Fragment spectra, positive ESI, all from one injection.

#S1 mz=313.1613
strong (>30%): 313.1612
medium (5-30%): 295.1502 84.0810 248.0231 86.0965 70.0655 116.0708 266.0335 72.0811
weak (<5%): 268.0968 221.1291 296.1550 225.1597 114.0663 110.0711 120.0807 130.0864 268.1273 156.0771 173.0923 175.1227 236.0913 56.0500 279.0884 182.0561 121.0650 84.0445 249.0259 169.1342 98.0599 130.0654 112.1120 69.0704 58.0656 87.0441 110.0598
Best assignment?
Neutral losses: H2O to 295.1502. Low-mass fragments fit 116.0708 C5H10NO2+, 112.1120 C7H14N+, 87.0441 C4H7O2+, 86.0965 C5H12N+, 84.0810 C5H10N+, 84.0445 C4H6NO+, 72.0811 C4H10N+, 70.0655 C4H8N+, 69.0704 C5H9+, 58.0656 C3H8N+, 56.0500 C3H6N+. Formula: undetermined. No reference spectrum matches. Elutes at 2.0 min.

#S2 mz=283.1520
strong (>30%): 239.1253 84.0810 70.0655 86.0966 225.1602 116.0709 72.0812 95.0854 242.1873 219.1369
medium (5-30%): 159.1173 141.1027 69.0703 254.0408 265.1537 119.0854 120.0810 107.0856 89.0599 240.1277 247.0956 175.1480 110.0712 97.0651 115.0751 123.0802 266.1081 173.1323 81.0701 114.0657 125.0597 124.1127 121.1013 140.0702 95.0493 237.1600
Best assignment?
Neutral losses: CH2O2 + H2O to 219.1369. Low-mass fragments fit 173.1323 C13H17+, 159.1173 C12H15+, 141.1027 C7H13N2O+, 124.1127 C8H14N+, 120.0810 C8H10N+, 119.0854 C9H11+, 116.0709 C5H10NO2+, 114.0657 C4H8N3O+, 107.0856 C8H11+, 97.0651 C6H9O+, 95.0854 C7H11+, 89.0599 C4H9O2+, 86.0966 C5H12N+, 84.0810 C5H10N+, 81.0701 C6H9+, 72.0812 C4H10N+, 70.0655 C4H8N+, 69.0703 C5H9+. Formula: undetermined. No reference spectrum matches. Elutes at 2.0 min.

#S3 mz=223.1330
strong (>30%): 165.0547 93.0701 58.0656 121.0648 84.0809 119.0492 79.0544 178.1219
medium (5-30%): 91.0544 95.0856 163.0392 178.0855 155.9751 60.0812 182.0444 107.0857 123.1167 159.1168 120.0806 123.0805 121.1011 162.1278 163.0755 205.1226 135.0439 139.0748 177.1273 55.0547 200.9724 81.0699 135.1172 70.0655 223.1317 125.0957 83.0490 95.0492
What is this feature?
Neutral losses: H2O to 205.1226, CH2O2 to 177.1273, CH2O2 + H2O to 159.1168. Low-mass fragments fit 162.1278 C11H16N+, 159.1168 C12H15+, 135.1172 C10H15+, 123.1167 C9H15+, 107.0857 C8H11+, 95.0856 C7H11+, 93.0701 C7H9+, 91.0544 C7H7+, 84.0809 C5H10N+, 81.0699 C6H9+, 79.0544 C6H7+, 70.0655 C4H8N+, 60.0812 C3H10N+, 58.0656 C3H8N+, 55.0547 C4H7+. Formula: undetermined. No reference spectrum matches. Elutes at 2.0 min.

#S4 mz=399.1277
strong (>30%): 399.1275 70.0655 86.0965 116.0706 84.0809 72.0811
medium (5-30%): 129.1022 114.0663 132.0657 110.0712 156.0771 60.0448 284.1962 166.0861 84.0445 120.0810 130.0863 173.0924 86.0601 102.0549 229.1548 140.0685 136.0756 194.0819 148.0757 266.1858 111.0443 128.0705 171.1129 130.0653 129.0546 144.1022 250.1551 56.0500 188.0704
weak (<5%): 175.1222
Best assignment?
[M+Na]+ of C17H20N4O6, probably Riboflavin, Cc1cc2nc3c(=O)[nH]c(=O)nc-3n(CC(O)C(O)C(O)CO)c2cc1C. A better scan would help confirm this. Elutes at 2.0 min.
Peak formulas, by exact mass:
  399.1275 = C17H20N4NaO6+ (precursor)
  194.0819 = C10H12NO3+
  188.0704 = C11H10NO2+
  175.1222 = C11H15N2+
  173.0924 = C7H13N2O3+
  171.1129 = C8H15N2O2+
  166.0861 = C9H12NO2+
  156.0771 = C6H10N3O2+
  148.0757 = C9H10NO+
  144.1022 = C7H14NO2+
  140.0685 = C5H11NNaO2+
  136.0756 = C8H10NO+
  132.0657 = C5H10NO3+
  130.0863 = C6H12NO2+
  130.0653 = C9H8N+
  129.1022 = C6H13N2O+
  129.0546 = C6H9O3+
  128.0705 = C6H10NO2+
  120.0810 = C8H10N+
  116.0706 = C5H10NO2+
  114.0663 = C4H8N3O+
  111.0443 = C6H7O2+
  110.0712 = C5H8N3+
  102.0549 = C4H8NO2+
  86.0965 = C5H12N+
  86.0601 = C4H8NO+
  84.0809 = C5H10N+
  84.0445 = C4H6NO+
  72.0811 = C4H10N+
  70.0655 = C4H8N+
  60.0448 = C2H6NO+
  56.0500 = C3H6N+
Candidates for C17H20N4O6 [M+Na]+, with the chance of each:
  Riboflavin, Cc1cc2nc3c(=O)[nH]c(=O)nc-3n(CC(O)C(O)C(O)CO)c2cc1C: 0.76
  not listed: 0.24

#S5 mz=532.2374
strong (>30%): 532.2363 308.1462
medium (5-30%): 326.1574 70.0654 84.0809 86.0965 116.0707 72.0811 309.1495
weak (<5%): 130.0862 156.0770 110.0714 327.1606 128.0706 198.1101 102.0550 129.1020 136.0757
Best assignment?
Low-mass fragments fit 116.0707 C5H10NO2+, 102.0550 C4H8NO2+, 86.0965 C5H12N+, 84.0809 C5H10N+, 72.0811 C4H10N+, 70.0654 C4H8N+. Formula: undetermined. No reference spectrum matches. Elutes at 2.0 min.

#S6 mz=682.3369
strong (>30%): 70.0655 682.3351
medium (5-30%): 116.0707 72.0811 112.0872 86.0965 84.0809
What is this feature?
Low-mass fragments fit 116.0707 C5H10NO2+, 86.0965 C5H12N+, 84.0809 C5H10N+, 72.0811 C4H10N+, 70.0655 C4H8N+. Formula: undetermined. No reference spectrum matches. Elutes at 2.0 min.

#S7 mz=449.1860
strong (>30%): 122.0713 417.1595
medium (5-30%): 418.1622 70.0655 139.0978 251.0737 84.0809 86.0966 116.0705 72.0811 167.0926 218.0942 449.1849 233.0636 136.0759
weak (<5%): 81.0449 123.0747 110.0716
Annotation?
Ion formula probably C21H29N4O5S+. Elutes at 2.0 min.
Peak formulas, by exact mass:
  449.1849 = C21H29N4O5S+ (precursor)
  417.1595 = C20H25N4O4S+ loss of CH4O
  251.0737 = C13H15O3S+ loss of C8H14N4O2
  233.0636 = C13H13O2S+
  167.0926 = C7H11N4O+
  139.0978 = C6H11N4+
  136.0759 = C8H10NO+
  122.0713 = C6H8N3+
  116.0705 = C5H10NO2+
  110.0716 = C5H8N3+
  86.0966 = C5H12N+
  84.0809 = C5H10N+
  81.0449 = C4H5N2+
  72.0811 = C4H10N+
  70.0655 = C4H8N+

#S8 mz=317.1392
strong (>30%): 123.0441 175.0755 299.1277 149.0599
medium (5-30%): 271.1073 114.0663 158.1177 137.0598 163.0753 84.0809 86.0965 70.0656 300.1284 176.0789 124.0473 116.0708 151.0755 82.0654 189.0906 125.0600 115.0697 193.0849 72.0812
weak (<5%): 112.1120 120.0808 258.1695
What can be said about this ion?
Neutral losses: H2O to 299.1277. Low-mass fragments fit 116.0708 C5H10NO2+, 86.0965 C5H12N+, 84.0809 C5H10N+, 82.0654 C5H8N+, 72.0812 C4H10N+, 70.0656 C4H8N+. Formula: undetermined. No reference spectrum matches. Elutes at 2.0 min.

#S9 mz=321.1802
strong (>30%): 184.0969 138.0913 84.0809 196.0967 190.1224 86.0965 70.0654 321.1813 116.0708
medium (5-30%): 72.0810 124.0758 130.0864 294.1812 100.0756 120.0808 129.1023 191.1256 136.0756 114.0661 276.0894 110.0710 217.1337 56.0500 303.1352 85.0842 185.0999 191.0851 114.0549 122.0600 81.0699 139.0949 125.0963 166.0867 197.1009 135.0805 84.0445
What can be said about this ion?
Ion formula probably C17H25N2O4+. Elutes at 2.0 min.
Peak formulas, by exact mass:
  321.1813 = C17H25N2O4+ (precursor)
  217.1337 = C13H17N2O+ loss of C4H8O3
  196.0967 = C10H14NO3+ loss of C7H11NO
  191.0851 = C15H11+ loss of C2H14N2O4
  190.1224 = C12H16NO+ loss of C5H9NO3
  184.0969 = C9H14NO3+ loss of C8H11NO
  166.0867 = C9H12NO2+ loss of C8H13NO2
  138.0913 = C8H12NO+ loss of C9H13NO3
  136.0756 = C8H10NO+ loss of C9H15NO3
  135.0805 = C9H11O+ loss of C8H14N2O3
  130.0864 = C6H12NO2+ loss of C11H13NO2
  129.1023 = C6H13N2O+ loss of C11H12O3
  125.0963 = C8H13O+ loss of C9H12N2O3
  124.0758 = C7H10NO+ loss of C10H15NO3
  122.0600 = C7H8NO+ loss of C10H17NO3
  120.0808 = C8H10N+
  116.0708 = C5H10NO2+
  114.0549 = C5H8NO2+
  100.0756 = C5H10NO+
  86.0965 = C5H12N+
  84.0809 = C5H10N+
  84.0445 = C4H6NO+
  81.0699 = C6H9+
  72.0810 = C4H10N+
  70.0654 = C4H8N+
  56.0500 = C3H6N+

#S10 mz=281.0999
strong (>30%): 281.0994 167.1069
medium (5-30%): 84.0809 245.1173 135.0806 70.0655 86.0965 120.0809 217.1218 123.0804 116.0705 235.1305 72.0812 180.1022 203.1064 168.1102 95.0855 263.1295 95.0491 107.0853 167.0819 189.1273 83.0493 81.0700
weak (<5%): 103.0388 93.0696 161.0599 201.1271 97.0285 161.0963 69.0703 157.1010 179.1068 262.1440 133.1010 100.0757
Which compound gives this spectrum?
Ion formula probably C10H21N2O3S2+. This spectrum alone may not be enough to confirm it. Elutes at 2.0 min.
Peak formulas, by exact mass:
  281.0994 = C10H21N2O3S2+ (precursor)
  180.1022 = C10H14NO2+ loss of H7NOS2
  167.1069 = C10H15O2+ loss of H6N2OS2
  167.0819 = C8H11N2O2+ loss of C2H10OS2
  135.0806 = C9H11O+ loss of CH10N2O2S2
  123.0804 = C8H11O+ loss of C2H10N2O2S2
  120.0809 = C8H10N+ loss of C2H11NO3S2
  116.0705 = C5H10NO2+ loss of C5H11NOS2
  107.0853 = C8H11+ loss of C2H10N2O3S2
  103.0388 = C4H7O3+ loss of C6H14N2S2
  100.0757 = C5H10NO+ loss of C5H11NO2S2
  97.0285 = C5H5O2+ loss of C5H16N2OS2
  95.0855 = C7H11+ loss of C3H10N2O3S2
  95.0491 = C6H7O+ loss of C4H14N2O2S2
  93.0696 = C7H9+ loss of C3H12N2O3S2
  86.0965 = C5H12N+ loss of C5H9NO3S2
  84.0809 = C5H10N+ loss of C5H11NO3S2
  83.0493 = C5H7O+ loss of C5H14N2O2S2
  81.0700 = C6H9+
  72.0812 = C4H10N+
  70.0655 = C4H8N+
  69.0703 = C5H9+
Candidates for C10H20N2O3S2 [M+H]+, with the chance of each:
  CCC(C)C(NC(=O)C(N)CSSC)C(=O)O (in silico): 0.10
  CSSCC(N)C(=O)NC(CC(C)C)C(=O)O (in silico): 0.03
  not listed: 0.87

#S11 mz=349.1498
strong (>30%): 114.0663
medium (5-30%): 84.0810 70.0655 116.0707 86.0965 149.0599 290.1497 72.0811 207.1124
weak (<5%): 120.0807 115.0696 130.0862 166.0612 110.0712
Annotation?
Low-mass fragments fit 116.0707 C5H10NO2+, 86.0965 C5H12N+, 84.0810 C5H10N+, 72.0811 C4H10N+, 70.0655 C4H8N+. Tentative formulas, best first: C16H21N4O5+ (score 0.15, explains 93%). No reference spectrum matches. Elutes at 2.1 min.

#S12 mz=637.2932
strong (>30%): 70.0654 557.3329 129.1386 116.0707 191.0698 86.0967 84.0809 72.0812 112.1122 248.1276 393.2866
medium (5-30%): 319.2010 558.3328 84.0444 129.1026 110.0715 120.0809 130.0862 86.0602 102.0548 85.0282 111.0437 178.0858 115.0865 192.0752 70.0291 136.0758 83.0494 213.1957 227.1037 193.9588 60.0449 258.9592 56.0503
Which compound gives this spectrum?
Low-mass fragments fit 129.1386 C7H17N2+, 129.1026 C6H13N2O+, 120.0809 C8H10N+, 116.0707 C5H10NO2+, 115.0865 C5H11N2O+, 112.1122 C7H14N+, 102.0548 C4H8NO2+, 86.0967 C5H12N+, 86.0602 C4H8NO+, 85.0282 C4H5O2+, 84.0809 C5H10N+, 84.0444 C4H6NO+, 83.0494 C5H7O+, 72.0812 C4H10N+, 70.0654 C4H8N+, 70.0291 C3H4NO+, 60.0449 C2H6NO+, 56.0503 C3H6N+. Formula: undetermined. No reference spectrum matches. Elutes at 2.1 min.

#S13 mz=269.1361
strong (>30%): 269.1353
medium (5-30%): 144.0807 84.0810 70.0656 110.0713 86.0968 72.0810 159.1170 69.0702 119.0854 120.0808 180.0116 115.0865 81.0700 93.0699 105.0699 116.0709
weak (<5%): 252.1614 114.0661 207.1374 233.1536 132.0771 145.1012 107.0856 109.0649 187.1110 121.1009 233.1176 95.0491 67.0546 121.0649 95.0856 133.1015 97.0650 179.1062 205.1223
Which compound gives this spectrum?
Low-mass fragments fit 159.1170 C12H15+, 145.1012 C11H13+, 144.0807 C10H10N+, 120.0808 C8H10N+, 119.0854 C9H11+, 116.0709 C5H10NO2+, 115.0865 C5H11N2O+, 107.0856 C8H11+, 105.0699 C8H9+, 95.0856 C7H11+, 93.0699 C7H9+, 86.0968 C5H12N+, 84.0810 C5H10N+, 81.0700 C6H9+, 72.0810 C4H10N+, 70.0656 C4H8N+, 69.0702 C5H9+, 67.0546 C5H7+. Formula: undetermined. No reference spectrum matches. Elutes at 2.1 min.

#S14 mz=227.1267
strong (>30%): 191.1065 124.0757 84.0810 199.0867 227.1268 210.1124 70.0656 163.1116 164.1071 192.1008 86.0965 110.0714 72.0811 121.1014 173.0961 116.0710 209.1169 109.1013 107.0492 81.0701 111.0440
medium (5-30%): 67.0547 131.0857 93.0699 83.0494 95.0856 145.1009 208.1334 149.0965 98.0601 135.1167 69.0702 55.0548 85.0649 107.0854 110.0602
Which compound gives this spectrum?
Neutral losses: H2O to 209.1169, 2 H2O to 191.1065, 3 H2O to 173.0961, CH2O2 + H2O to 163.1116. Low-mass fragments fit 149.0965 C10H13O+, 135.1167 C10H15+, 109.1013 C8H13+, 107.0854 C8H11+, 95.0856 C7H11+, 93.0699 C7H9+, 86.0965 C5H12N+, 84.0810 C5H10N+, 83.0494 C5H7O+, 81.0701 C6H9+, 72.0811 C4H10N+, 70.0656 C4H8N+, 69.0702 C5H9+, 67.0547 C5H7+, 55.0548 C4H7+. Formula: undetermined. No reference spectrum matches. Elutes at 2.1 min.

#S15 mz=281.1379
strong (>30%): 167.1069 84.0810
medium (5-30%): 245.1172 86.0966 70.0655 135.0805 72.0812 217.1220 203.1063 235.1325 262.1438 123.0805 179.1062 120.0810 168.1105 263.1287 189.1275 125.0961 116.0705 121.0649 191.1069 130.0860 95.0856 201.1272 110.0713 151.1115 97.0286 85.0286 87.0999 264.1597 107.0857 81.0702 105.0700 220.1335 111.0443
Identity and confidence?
Neutral losses: 2 H2O to 245.1172, CH2O2 to 235.1325, CH2O2 + H2O to 217.1220, C6H10O4 to 135.0805. Low-mass fragments fit 120.0810 C8H10N+, 116.0705 C5H10NO2+, 111.0443 C6H7O2+, 107.0857 C8H11+, 105.0700 C8H9+, 95.0856 C7H11+, 86.0966 C5H12N+, 85.0286 C4H5O2+, 84.0810 C5H10N+, 81.0702 C6H9+, 72.0812 C4H10N+, 70.0655 C4H8N+. Formula: undetermined. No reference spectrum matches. Elutes at 2.1 min.

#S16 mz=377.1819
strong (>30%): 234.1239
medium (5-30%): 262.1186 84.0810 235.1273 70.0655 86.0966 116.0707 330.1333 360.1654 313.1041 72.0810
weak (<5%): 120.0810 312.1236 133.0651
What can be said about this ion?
[M+H]+ of C18H24N4O5; a weak lead is Asn-Phe-Pro, NC(=O)CC(N)C(=O)NC(Cc1ccccc1)C(=O)N1CCCC1C(=O)O or something close to it. Elutes at 2.1 min.
Peak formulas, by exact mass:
  262.1186 = C13H16N3O3+ loss of C5H9NO2
  234.1239 = C12H16N3O2+ loss of C6H9NO3
  133.0651 = C9H9O+
  120.0810 = C8H10N+
  116.0707 = C5H10NO2+
  86.0966 = C5H12N+
  84.0810 = C5H10N+
  72.0810 = C4H10N+
  70.0655 = C4H8N+
Candidates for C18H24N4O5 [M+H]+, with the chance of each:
  Asn-Phe-Pro, NC(=O)CC(N)C(=O)NC(Cc1ccccc1)C(=O)N1CCCC1C(=O)O: 0.41
  Phe-Asn-Pro, NC(=O)CC(NC(=O)C(N)Cc1ccccc1)C(=O)N1CCCC1C(=O)O: 0.11
  NCC(=O)NCC(=O)NC(Cc1ccccc1)C(=O)N1CCCC1C(=O)O: 0.07
  not listed: 0.41

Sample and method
Organism: Mus musculus
Instrument: Q Exactive
Study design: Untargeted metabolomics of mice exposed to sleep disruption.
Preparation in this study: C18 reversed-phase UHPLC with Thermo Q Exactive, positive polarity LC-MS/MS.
Strain: C57BL/6N
Treatment: sleep disruption (group not specified)
Method: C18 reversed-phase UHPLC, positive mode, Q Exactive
Title: ONR MouseStudy
